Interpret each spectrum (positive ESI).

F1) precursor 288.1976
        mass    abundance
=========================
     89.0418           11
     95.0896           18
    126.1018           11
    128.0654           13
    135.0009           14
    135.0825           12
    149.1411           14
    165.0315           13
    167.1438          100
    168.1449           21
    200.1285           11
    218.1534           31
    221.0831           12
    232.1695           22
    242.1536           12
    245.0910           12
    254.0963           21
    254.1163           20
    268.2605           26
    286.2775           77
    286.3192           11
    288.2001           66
Tentative composition C18H26NO2+. A better scan would help confirm this. Eluted at 440 s.

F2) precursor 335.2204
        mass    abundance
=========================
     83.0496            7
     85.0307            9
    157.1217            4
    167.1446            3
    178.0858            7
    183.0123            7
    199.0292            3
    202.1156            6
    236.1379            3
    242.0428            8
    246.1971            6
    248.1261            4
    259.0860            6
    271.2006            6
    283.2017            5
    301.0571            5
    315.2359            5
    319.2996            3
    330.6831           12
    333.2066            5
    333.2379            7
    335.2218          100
Tentative composition C18H32NaO4+. Another ion of the same compound would help confirm this. Eluted at 440 s.

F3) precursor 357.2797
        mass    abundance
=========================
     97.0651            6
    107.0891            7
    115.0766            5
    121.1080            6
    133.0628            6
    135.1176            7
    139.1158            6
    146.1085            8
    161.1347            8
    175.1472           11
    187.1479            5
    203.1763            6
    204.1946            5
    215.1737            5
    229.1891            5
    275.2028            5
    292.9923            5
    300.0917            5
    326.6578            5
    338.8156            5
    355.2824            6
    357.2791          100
Tentative composition C24H37O2+. Eluted at 444 s.

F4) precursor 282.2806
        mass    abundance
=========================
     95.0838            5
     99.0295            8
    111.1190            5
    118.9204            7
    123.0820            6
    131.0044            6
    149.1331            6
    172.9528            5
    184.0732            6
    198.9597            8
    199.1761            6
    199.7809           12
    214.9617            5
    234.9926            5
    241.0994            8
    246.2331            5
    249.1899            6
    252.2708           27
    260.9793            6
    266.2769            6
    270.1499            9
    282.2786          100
Tentative composition C18H36NO+. A better scan would help confirm this. Eluted at 460 s.

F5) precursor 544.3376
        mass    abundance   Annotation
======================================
     86.0982            5
    104.1078            6   C5H14NO+
    125.0030            7
    133.0995            4
    184.0750          100 C5H15NO4P+
    361.2775           32
    362.2737            7
    451.4818            5
    498.9973            5
    507.5045            6
    542.3205           10
    544.3409           56  precursor
Tentative composition C26H52NNaO7P+. Class: Glycerophospholipids. Eluted at 466 s.

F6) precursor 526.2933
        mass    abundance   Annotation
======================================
    104.1077            4   C5H14NO+
    119.0850            2     C9H11+
    131.0856            2    C10H11+
    173.0236            2
    184.0741            8 C5H15NO4P+
    185.0784            3
    186.0773            3  C8H12NO4+
    187.0841            2
    216.0650            2 C5H15NO6P+
    311.2375            2   C22H31O+
    354.2773            5
    385.2750           34  C25H37O3+
    386.2787            6
    481.2280            2
    497.1938            2
    508.2818           18 C27H43NO6P+
    509.2869            3
    520.3403            2
    523.3497           22
    524.2771            7
    524.3510            3
    526.2936          100  precursor
Tentative composition C27H45NO7P+. Class: Glycerophospholipids. Eluted at 476 s.

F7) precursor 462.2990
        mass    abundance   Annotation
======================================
    109.1029            1
    121.1012            2     C9H13+
    142.0269            1  C2H9NO4P+
    155.0108            2   C3H8O5P+
    173.0222            2  C3H10O6P+
    180.1760            1   C12H22N+
    198.0521            1
    206.1938            1
    247.2445            3
    290.2851           24   C20H36N+
    291.2904            5
    308.2951           11  C20H38NO+
    309.3026            1
    388.2603            3
    444.2872            4 C23H43NO5P+
    445.2946            1
    462.2993          100  precursor
Probably LPE O-18:3, C23H44NO6P, as [M+H]+. Eluted at 486 s.

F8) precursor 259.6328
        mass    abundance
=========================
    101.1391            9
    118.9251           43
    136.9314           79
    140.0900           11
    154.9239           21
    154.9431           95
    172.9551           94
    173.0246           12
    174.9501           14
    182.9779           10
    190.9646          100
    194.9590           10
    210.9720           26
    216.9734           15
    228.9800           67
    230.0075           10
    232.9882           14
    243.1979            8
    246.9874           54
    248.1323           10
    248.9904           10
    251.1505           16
Reads as inorganic or metal-containing ion. Eluted at 501 s.

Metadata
Species: Mus musculus
Acquired on: Bruker impact HD (Q-TOF)
Material: colon
Time: embryonic day 17.5
Dataset: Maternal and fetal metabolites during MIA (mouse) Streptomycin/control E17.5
